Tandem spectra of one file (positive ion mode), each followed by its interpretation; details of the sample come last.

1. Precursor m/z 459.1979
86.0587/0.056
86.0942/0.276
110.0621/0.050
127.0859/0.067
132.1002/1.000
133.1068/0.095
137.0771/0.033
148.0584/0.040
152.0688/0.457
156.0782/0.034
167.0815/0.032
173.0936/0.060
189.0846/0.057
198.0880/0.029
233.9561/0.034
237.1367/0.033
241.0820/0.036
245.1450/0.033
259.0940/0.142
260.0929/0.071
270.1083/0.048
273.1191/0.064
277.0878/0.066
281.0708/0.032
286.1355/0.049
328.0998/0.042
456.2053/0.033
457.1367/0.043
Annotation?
Low-mass fragments fit 86.0942 C5H12N+, 86.0587 C4H8NO+. Retention time: 0.6 min.

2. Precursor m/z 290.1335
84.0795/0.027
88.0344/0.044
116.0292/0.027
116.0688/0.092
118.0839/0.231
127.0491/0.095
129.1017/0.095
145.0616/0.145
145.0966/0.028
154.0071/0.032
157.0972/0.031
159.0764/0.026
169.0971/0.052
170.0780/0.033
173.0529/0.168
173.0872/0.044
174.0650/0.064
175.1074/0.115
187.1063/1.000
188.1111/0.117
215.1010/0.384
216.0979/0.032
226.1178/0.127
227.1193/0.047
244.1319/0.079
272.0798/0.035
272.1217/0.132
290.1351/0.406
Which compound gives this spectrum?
[M+H]+ of C11H19N3O6; a weak lead is Asp-Gly-Val, CC(C)C(NC(=O)CNC(=O)C(N)CC(=O)O)C(=O)O or something close to it. Retention time: 0.6 min.
Ranked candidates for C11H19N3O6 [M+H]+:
0.39 Asp-Gly-Val, CC(C)C(NC(=O)CNC(=O)C(N)CC(=O)O)C(=O)O
0.07 Gly-Asp-Val, CC(C)C(NC(=O)C(CC(=O)O)NC(=O)CN)C(=O)O
0.54 none of these
Peak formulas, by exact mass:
116.0688 = C5H10NO2+
118.0839 = C5H12NO2+
127.0491 = C5H7N2O2+
129.1017 = C6H13N2O+
169.0971 = C8H13N2O2+
173.0529 = C6H9N2O4+
174.0650 = C9H8N3O+
175.1074 = C7H15N2O3+
187.1063 = C8H15N2O3+
215.1010 = C9H15N2O4+
226.1178 = C10H16N3O3+
272.1217 = C11H18N3O5+
290.1351 = C11H20N3O6+ precursor

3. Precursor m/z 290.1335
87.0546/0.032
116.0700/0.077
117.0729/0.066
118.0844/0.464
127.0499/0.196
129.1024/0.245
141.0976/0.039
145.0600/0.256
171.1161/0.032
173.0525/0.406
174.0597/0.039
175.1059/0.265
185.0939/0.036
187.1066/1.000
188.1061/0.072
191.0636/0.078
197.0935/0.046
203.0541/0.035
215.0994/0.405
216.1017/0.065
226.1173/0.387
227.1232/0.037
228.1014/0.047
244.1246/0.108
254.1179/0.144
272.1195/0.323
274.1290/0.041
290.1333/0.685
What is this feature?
[M+H]+ of C11H19N3O6; a weak lead is Asp-Gly-Val, CC(C)C(NC(=O)CNC(=O)C(N)CC(=O)O)C(=O)O or something close to it. Retention time: 0.6 min.
Ranked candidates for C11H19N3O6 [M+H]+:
0.39 Asp-Gly-Val, CC(C)C(NC(=O)CNC(=O)C(N)CC(=O)O)C(=O)O
0.07 Gly-Asp-Val, CC(C)C(NC(=O)C(CC(=O)O)NC(=O)CN)C(=O)O
0.54 none of these
Peak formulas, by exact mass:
116.0700 = C5H10NO2+
118.0844 = C5H12NO2+
127.0499 = C5H7N2O2+
129.1024 = C6H13N2O+
145.0600 = C5H9N2O3+
173.0525 = C6H9N2O4+
175.1059 = C7H15N2O3+
187.1066 = C8H15N2O3+
191.0636 = C6H11N2O5+
215.0994 = C9H15N2O4+
226.1173 = C10H16N3O3+
244.1246 = C10H18N3O4+
272.1195 = C11H18N3O5+
290.1333 = C11H20N3O6+ precursor

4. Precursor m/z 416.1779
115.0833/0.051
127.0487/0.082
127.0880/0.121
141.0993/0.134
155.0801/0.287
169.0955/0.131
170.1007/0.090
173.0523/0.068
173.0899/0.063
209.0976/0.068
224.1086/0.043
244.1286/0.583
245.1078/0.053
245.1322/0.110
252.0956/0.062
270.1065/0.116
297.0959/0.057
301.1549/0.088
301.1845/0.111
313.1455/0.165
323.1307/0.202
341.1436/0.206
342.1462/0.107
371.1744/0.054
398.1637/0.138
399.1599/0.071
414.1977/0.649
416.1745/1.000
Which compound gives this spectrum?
Mass differences fit H2O to 398.1637, C2H5NO2 to 341.1436. Retention time: 0.6 min.

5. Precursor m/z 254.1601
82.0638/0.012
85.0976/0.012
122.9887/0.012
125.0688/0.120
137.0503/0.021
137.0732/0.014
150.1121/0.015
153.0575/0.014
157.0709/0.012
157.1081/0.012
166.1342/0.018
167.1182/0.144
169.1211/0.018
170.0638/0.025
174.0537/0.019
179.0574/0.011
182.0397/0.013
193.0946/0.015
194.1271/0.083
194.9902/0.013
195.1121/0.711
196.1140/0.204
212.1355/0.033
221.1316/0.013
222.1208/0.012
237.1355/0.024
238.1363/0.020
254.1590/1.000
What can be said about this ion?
[M+H]+ of C11H19N5O2; a weak lead is Verpacamide A, NC(N)=NCCCC1NC(=O)C2CCCN2C1=O or something close to it. Class: Carboxylic acids and derivatives. A better scan would help confirm this. Retention time: 0.6 min.
Ranked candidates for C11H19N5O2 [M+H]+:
0.62 Verpacamide A, NC(N)=NCCCC1NC(=O)C2CCCN2C1=O
0.38 none of these
Peak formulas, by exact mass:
167.1182 = C9H15N2O+
194.1271 = C10H16N3O+
195.1121 = C10H15N2O2+
212.1355 = C10H18N3O2+
254.1590 = C11H20N5O2+ precursor

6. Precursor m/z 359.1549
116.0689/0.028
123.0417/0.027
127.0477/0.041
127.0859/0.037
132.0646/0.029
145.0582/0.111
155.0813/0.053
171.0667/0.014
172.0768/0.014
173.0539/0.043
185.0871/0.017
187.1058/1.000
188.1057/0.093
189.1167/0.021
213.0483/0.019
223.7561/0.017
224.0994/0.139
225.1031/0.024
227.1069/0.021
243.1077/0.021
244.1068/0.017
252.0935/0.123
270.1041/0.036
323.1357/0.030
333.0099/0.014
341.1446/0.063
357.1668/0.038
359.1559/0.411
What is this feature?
Low-mass fragments fit 145.0582 C5H9N2O3+. Tentative formulas, best first: C14H23N4O7+ (score 0.28, explains 90%). Retention time: 0.6 min.

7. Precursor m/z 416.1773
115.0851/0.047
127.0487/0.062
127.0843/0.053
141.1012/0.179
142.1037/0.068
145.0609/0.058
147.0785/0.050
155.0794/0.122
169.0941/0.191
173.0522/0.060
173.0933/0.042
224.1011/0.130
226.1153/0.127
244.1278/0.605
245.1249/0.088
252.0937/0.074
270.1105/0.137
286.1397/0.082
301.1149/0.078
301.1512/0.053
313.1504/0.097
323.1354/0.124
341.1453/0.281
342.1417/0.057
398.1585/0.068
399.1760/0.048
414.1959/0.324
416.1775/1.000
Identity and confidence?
Mass differences fit C2H5NO2 to 341.1453. Low-mass fragments fit 115.0851 C5H11N2O+. Retention time: 0.7 min.

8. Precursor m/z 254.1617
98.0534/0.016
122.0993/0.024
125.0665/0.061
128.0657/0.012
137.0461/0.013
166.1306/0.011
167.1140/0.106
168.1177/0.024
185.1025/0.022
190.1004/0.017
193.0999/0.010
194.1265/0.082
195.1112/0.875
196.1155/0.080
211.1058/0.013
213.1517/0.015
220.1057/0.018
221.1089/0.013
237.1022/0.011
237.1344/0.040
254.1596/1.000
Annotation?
[M+H]+ of C11H19N5O2; a weak lead is Verpacamide A, NC(N)=NCCCC1NC(=O)C2CCCN2C1=O or something close to it. Class: Carboxylic acids and derivatives. Retention time: 0.7 min.
Ranked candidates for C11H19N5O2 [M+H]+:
0.59 Verpacamide A, NC(N)=NCCCC1NC(=O)C2CCCN2C1=O
0.41 none of these
Peak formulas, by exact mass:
194.1265 = C10H16N3O+
195.1112 = C10H15N2O2+
237.1344 = C11H17N4O2+
254.1596 = C11H20N5O2+ precursor

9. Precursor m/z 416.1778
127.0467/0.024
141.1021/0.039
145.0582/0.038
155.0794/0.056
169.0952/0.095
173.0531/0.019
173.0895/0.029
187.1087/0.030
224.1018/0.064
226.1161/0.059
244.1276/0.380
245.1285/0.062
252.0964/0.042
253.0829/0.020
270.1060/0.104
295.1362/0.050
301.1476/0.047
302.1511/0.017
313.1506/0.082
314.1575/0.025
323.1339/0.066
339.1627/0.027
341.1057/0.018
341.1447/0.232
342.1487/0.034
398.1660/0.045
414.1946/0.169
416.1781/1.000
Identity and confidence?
Mass differences fit H2O to 398.1660, C2H5NO2 to 341.1447. Low-mass fragments fit 145.0582 C5H9N2O3+. Retention time: 0.7 min.

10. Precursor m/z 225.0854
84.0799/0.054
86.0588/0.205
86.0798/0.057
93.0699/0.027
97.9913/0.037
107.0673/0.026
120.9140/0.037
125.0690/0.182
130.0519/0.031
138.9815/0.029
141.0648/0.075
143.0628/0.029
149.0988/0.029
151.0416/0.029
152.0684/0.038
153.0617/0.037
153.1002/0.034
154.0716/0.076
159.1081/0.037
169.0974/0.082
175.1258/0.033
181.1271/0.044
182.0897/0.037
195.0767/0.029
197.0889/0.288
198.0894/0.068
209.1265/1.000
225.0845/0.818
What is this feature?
Tentative composition C10H13N2O4+. Retention time: 0.7 min.

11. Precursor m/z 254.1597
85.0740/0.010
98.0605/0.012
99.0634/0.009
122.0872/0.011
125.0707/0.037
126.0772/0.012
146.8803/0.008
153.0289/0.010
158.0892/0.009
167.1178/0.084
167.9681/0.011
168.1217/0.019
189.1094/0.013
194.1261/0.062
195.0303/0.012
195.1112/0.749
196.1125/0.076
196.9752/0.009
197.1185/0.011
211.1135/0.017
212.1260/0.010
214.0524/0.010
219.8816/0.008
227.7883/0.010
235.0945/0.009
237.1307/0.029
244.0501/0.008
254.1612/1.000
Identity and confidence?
[M+H]+ of C11H19N5O2; a weak lead is Verpacamide A, NC(N)=NCCCC1NC(=O)C2CCCN2C1=O or something close to it. Class: Carboxylic acids and derivatives. Retention time: 0.7 min.
Ranked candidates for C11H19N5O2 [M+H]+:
0.58 Verpacamide A, NC(N)=NCCCC1NC(=O)C2CCCN2C1=O
0.42 none of these
Peak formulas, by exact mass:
125.0707 = C6H9N2O+
167.1178 = C9H15N2O+
194.1261 = C10H16N3O+
195.1112 = C10H15N2O2+
254.1612 = C11H20N5O2+ precursor

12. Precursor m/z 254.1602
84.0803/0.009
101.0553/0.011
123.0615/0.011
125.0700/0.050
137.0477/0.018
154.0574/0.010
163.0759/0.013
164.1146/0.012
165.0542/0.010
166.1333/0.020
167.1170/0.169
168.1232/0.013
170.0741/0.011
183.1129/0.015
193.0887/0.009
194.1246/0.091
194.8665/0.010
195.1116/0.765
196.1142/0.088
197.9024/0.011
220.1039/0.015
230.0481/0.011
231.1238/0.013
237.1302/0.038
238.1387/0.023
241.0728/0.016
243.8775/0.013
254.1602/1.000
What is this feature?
[M+H]+ of C11H19N5O2; a weak lead is Verpacamide A, NC(N)=NCCCC1NC(=O)C2CCCN2C1=O or something close to it. Class: Carboxylic acids and derivatives. Retention time: 0.7 min.
Ranked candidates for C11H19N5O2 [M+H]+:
0.57 Verpacamide A, NC(N)=NCCCC1NC(=O)C2CCCN2C1=O
0.43 none of these
Peak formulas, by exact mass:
125.0700 = C6H9N2O+
167.1170 = C9H15N2O+
195.1116 = C10H15N2O2+
237.1302 = C11H17N4O2+
254.1602 = C11H20N5O2+ precursor

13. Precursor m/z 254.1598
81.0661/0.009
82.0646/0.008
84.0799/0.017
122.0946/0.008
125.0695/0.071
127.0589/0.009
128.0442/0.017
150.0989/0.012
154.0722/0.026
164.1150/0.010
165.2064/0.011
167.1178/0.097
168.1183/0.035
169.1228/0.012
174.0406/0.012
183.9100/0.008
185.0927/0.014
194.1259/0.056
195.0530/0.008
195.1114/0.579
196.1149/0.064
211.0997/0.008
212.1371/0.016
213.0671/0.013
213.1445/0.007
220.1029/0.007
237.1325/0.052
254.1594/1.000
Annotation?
[M+H]+ of C11H19N5O2; a weak lead is Verpacamide A, NC(N)=NCCCC1NC(=O)C2CCCN2C1=O or something close to it. Class: Carboxylic acids and derivatives. Retention time: 0.7 min.
Ranked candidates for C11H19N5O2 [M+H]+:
0.57 Verpacamide A, NC(N)=NCCCC1NC(=O)C2CCCN2C1=O
0.43 none of these
Peak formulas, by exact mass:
125.0695 = C6H9N2O+
154.0722 = C5H8N5O+
167.1178 = C9H15N2O+
194.1259 = C10H16N3O+
195.1114 = C10H15N2O2+
237.1325 = C11H17N4O2+
254.1594 = C11H20N5O2+ precursor

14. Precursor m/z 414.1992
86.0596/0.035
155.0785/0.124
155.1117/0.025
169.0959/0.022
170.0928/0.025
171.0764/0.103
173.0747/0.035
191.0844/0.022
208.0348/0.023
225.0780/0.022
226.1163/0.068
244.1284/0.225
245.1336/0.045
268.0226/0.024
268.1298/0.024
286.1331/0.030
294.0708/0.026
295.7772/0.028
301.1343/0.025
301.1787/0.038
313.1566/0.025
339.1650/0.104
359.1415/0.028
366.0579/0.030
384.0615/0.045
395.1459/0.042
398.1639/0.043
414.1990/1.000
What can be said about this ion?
Mass differences fit C2H5NO2 to 339.1650. Low-mass fragments fit 86.0596 C4H8NO+. Retention time: 0.8 min.

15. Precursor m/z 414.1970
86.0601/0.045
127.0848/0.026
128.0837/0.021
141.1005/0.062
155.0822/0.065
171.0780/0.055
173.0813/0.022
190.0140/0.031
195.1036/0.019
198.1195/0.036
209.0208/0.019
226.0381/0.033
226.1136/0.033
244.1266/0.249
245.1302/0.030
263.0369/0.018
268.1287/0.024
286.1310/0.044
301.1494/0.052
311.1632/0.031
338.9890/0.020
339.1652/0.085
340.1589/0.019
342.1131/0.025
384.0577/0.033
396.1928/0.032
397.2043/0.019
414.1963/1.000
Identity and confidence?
Mass differences fit C2H5NO2 to 339.1652. Low-mass fragments fit 86.0601 C4H8NO+. Retention time: 0.8 min.

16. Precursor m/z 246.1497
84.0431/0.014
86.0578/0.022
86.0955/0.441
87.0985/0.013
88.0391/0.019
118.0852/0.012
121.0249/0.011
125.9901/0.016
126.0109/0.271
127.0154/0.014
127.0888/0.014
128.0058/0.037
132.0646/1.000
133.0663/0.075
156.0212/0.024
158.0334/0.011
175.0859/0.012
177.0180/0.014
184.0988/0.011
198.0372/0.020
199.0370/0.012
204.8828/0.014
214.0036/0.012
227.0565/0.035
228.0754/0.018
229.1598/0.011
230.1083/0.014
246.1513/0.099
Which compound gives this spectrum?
Tentative composition C15H20NO2+. A better scan would help confirm this. Retention time: 0.8 min.

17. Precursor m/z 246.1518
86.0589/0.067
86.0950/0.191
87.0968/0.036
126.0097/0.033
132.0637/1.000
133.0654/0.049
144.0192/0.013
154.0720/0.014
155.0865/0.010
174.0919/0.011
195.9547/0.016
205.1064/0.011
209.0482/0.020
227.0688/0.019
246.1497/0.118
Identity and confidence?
Low-mass fragments fit 86.0950 C5H12N+, 86.0589 C4H8NO+. Retention time: 0.9 min.

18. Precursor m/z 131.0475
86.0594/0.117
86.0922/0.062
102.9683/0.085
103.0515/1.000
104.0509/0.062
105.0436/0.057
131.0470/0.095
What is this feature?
The ion is C9H7O+. A better scan would help confirm this. Retention time: 1.0 min.

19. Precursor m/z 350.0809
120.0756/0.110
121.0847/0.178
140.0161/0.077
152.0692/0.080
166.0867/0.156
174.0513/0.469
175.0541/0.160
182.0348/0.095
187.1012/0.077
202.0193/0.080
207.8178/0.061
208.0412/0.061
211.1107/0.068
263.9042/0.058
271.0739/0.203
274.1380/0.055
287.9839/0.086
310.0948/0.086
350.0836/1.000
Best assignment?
Tentative composition C14H17NNaO8+. Another ion of the same compound would help confirm this. Retention time: 1.0 min.
Peak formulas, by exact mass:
120.0756 = C6H11NNa+
121.0847 = C5H13O3+
140.0161 = C2H6NO6+
152.0692 = C8H10NO2+
166.0867 = C9H12NO2+
174.0513 = C8H9NNaO2+
208.0412 = C4H11NNaO7+
350.0836 = C14H17NNaO8+ precursor

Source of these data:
Organism or sample type: Homo sapiens
Mass spectrometer: maXis impact HD
Preparation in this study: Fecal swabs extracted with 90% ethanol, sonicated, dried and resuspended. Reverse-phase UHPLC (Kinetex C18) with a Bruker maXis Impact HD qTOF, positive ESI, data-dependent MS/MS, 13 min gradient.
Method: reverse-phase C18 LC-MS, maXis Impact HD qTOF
Extract: 90% ethanol-water
Material: stool (fecal swab)
Title: American Gut Phase 1 - Metabolomics
